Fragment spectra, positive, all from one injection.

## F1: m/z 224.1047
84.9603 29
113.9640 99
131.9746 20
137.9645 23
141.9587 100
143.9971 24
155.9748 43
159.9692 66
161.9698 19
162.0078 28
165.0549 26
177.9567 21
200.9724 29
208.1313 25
Ion formula probably C10H19KNO2+. Another ion of the same compound would help confirm this. Much of the strong signal is not assigned to this ion. Retention time: 3.0 min.

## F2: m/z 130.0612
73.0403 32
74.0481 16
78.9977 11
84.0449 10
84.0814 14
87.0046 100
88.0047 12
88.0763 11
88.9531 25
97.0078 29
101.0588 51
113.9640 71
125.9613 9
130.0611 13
Fragments with one fitting formula: 84.0449 C4H6NO+, 73.0403 C2H5N2O+. Retention time: 3.3 min.

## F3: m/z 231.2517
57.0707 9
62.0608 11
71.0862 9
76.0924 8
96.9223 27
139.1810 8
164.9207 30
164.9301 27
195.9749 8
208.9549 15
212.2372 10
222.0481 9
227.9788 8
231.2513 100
Unassigned. Retention time: 4.2 min.

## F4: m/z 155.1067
55.0551 13 C4H7+ (C5H8O2 lost)
59.0500 8 C3H7O+ (C6H8O lost)
67.0550 100 C5H7+ (C4H8O2 lost)
72.9378 14
81.0706 12 C6H9+ (C3H6O2 lost)
83.0862 11 C6H11+ (C3H4O2 lost)
91.0548 8 C7H7+ (C2H8O2 lost)
91.8891 5
95.0861 5 C7H11+ (C2H4O2 lost)
97.0653 10 C6H9O+ (C3H6O lost)
109.1015 28 C8H13+ (CH2O2 lost)
113.9640 48
131.9511 5
131.9745 9
C9H15O2+; most likely C9H14O2 as [M+H]+. No structure assigned. Retention time: 4.8 min.

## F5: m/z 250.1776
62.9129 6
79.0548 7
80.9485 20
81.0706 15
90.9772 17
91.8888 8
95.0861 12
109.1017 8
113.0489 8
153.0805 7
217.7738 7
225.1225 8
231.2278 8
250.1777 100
The ion is C13H25NNaO2+. Another ion of the same compound would help confirm this. Retention time: 4.8 min.

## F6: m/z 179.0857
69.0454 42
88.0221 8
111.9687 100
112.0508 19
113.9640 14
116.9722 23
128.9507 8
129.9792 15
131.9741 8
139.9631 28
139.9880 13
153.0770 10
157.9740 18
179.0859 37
Reads as inorganic or metal-containing ion. Retention time: 5.4 min.

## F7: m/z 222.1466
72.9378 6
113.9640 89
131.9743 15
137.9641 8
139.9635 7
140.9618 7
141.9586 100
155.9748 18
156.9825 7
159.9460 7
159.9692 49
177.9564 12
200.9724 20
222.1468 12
Reads as inorganic or metal-containing ion. Retention time: 5.5 min.

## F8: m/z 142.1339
56.0504 56 C3H6N+ (C4H10N2 lost)
59.0612 77 C2H7N2+ (C5H9N lost)
83.0610 21 C4H7N2+ (C3H9N lost)
84.0814 52 C5H10N+ (C2H6N2 lost)
95.0609 23
97.0765 48 C5H9N2+ (C2H7N lost)
98.0718 34 C4H8N3+ (C3H8 lost)
100.0510 100
100.0874 28 C4H10N3+ (C3H6 lost)
113.9641 25
116.9723 40
118.9676 64
125.1075 71 C7H13N2+ (NH3 lost)
142.1340 34 C7H16N3+ precursor
The ion is C7H16N3+. Retention time: 8.0 min.

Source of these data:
Acquired on: Q Exactive
Study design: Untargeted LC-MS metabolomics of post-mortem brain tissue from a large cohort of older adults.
Run type: blank
Data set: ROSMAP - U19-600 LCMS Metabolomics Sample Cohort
